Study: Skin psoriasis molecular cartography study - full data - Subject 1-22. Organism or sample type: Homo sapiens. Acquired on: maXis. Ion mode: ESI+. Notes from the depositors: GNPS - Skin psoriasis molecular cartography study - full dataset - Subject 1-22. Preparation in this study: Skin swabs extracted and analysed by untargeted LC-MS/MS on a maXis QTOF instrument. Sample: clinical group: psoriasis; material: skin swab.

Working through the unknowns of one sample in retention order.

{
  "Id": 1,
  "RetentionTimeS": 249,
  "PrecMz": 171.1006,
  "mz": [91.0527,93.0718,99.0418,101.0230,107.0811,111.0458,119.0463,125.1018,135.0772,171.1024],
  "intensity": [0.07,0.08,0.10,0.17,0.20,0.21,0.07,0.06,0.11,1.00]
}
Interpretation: Composition C9H15O3+; not identified further. A better scan would help confirm this.

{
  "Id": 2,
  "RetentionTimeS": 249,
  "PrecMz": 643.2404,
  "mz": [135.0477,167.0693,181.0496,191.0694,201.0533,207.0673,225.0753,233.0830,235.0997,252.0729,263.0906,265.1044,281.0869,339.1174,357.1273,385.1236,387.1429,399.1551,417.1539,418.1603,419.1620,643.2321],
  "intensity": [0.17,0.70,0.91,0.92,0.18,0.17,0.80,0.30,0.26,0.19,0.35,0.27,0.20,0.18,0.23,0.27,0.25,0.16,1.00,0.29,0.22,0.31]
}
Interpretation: Peaks explained: 417.1539 C22H25O8+, 191.0694 C11H11O3+. Likely formula C33H38O13 ([M+H]+, ion C33H39O13+). Class: Furanoid lignans.

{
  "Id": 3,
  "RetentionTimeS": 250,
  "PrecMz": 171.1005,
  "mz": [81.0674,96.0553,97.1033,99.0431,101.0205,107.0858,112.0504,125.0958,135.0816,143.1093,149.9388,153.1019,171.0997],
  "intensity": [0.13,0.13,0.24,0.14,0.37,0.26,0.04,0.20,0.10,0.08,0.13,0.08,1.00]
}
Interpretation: Mass differences fit CH2O2 to 125.0958. Fragments with one fitting formula: 107.0858 C8H11+.

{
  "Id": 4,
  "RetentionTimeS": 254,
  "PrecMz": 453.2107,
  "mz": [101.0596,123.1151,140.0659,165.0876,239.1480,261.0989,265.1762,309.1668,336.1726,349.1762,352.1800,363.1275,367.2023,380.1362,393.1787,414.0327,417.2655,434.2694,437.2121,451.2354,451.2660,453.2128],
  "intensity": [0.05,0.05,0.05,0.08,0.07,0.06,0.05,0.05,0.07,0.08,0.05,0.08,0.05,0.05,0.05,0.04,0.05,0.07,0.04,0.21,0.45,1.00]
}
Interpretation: Tentative composition C21H34NaO9+. This ion alone may not settle the call.

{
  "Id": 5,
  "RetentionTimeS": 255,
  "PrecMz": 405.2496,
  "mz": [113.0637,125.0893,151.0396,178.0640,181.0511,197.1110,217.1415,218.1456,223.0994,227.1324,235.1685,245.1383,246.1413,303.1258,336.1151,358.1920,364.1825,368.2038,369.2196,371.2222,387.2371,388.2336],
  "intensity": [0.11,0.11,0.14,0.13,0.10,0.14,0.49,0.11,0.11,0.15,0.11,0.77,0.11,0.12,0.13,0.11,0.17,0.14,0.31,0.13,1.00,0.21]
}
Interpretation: Mass differences fit H2O to 387.2371. Composition C20H37O8+; not identified further. A better scan would help confirm this.

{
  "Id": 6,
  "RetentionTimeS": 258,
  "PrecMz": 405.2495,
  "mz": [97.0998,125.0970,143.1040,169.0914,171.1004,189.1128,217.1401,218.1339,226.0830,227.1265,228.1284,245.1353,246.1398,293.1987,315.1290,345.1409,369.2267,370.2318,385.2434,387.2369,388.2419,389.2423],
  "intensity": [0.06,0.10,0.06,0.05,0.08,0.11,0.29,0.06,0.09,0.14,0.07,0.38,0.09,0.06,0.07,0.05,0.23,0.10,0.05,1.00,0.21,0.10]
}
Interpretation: Mass differences fit H2O to 387.2369, 2 H2O to 369.2267. Tentative composition C20H37O8+. This ion alone may not settle the call.

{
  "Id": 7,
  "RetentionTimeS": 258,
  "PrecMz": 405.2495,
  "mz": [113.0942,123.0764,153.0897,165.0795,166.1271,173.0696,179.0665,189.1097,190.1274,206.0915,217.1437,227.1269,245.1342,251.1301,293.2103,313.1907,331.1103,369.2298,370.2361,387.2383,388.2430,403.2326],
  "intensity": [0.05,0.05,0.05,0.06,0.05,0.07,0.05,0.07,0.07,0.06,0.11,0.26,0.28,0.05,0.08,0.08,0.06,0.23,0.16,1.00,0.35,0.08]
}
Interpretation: Mass differences fit H2O to 387.2383, 2 H2O to 369.2298. Tentative composition C20H37O8+. This ion alone may not settle the call.

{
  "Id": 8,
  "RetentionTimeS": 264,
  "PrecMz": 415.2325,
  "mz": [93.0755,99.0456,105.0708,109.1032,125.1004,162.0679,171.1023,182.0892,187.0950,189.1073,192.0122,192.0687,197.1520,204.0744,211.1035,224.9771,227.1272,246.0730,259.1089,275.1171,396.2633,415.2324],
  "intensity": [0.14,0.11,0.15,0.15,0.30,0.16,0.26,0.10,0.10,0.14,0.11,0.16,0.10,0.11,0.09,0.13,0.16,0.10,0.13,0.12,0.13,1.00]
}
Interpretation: Composition C21H35O8+; not identified further. A better scan would help confirm this.

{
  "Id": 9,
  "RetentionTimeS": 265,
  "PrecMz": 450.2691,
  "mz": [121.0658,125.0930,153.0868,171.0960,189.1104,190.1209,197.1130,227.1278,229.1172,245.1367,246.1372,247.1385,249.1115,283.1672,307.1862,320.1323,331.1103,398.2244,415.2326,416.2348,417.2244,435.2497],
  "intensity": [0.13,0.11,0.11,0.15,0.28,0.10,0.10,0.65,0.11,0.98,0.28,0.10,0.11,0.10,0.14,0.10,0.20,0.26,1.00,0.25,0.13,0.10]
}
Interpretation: Mass differences fit H2O + NH3 to 415.2326. Tentative composition C21H40NO9+.

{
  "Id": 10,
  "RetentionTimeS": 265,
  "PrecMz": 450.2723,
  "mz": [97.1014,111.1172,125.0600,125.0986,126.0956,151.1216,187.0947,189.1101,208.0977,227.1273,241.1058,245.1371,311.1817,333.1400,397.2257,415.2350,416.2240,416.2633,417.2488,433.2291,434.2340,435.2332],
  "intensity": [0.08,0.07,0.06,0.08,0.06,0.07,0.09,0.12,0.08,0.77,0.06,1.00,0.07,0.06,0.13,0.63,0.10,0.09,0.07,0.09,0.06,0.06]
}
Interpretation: Mass differences fit H2O + NH3 to 415.2350. Tentative composition C21H40NO9+.

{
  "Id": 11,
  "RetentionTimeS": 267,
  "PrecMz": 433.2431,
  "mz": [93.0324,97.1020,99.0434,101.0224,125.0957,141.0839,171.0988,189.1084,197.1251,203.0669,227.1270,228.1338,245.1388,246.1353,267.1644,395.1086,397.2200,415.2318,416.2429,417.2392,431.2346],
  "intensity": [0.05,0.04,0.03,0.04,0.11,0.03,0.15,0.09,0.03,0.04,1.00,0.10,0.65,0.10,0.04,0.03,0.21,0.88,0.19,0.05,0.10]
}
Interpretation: Mass differences fit H2O to 415.2318, 2 H2O to 397.2200. Assigned ions: 415.2318 C21H35O8+, 245.1388 C12H21O5+, 227.1270 C12H19O4+. Tentative composition C21H37O9+.

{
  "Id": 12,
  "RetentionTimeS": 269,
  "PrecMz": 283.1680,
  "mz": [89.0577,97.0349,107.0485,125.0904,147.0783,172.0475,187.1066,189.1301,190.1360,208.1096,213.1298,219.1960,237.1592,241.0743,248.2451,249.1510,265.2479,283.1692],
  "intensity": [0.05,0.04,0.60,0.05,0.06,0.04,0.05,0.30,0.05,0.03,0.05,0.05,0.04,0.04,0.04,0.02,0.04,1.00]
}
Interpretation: Likely formula C19H22O2 ([M+H]+, ion C19H23O2+). A better scan would help confirm this.

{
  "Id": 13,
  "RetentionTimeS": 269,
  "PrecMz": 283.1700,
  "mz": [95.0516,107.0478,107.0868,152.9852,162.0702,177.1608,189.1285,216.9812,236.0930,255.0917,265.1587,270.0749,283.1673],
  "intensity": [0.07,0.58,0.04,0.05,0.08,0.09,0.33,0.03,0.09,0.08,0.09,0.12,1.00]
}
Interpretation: Mass differences fit H2O to 265.1587. Fragments: 265.1587 C19H21O+, 189.1285 C13H17O+, 107.0478 C7H7O+. Tentative composition C19H23O2+.

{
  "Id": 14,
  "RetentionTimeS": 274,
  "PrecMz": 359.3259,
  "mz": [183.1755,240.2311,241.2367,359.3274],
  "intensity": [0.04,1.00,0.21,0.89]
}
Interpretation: Likely CCCCCCCCCCCC(=O)NCCC[N+](C)(C)CC(O)CO or a close isomer (C20H43N2O3, [M]+). A better scan would help confirm this.
Candidates for C20H43N2O3 [M]+, with the chance of each: CCCCCCCCCCCC(=O)NCCC[N+](C)(C)CC(O)CO (71%) | other (29%)

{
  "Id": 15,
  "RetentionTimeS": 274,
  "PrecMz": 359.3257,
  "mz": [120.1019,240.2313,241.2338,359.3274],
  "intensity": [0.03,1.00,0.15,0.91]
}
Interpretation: Likely CCCCCCCCCCCC(=O)NCCC[N+](C)(C)CC(O)CO or a close isomer (C20H43N2O3, [M]+). Class: Fatty Acyls.
Candidates for C20H43N2O3 [M]+, with the chance of each: CCCCCCCCCCCC(=O)NCCC[N+](C)(C)CC(O)CO (74%) | other (26%)
